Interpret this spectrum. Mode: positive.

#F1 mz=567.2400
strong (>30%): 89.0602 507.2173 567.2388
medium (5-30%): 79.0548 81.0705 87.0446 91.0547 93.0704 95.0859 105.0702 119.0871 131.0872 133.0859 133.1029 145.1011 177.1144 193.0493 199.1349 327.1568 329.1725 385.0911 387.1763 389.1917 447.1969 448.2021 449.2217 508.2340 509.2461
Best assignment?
Likely formula C26H40O12 ([M+Na]+, ion C26H40NaO12+). Another ion of the same compound would help confirm this. Estimated probability 0.87. Eluted at 4.7 min.
Annotated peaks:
79.0548 C6H7+
81.0705 C6H9+
87.0446 C4H7O2+
89.0602 C4H9O2+
91.0547 C7H7+
93.0704 C7H9+
95.0859 C7H11+
105.0702 C8H9+
145.1011 C11H13+
193.0493 C10H9O4+
327.1568 C18H24NaO4+
329.1725 C18H26NaO4+
567.2388 precursor

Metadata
Sample origin: Homo sapiens
Instrument: Q Exactive
Preparation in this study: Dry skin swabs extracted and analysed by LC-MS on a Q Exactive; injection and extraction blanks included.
Clinical group: pre rupture
Material: skin swab, left hip (dry swab)
Time: 2 days since placement
Data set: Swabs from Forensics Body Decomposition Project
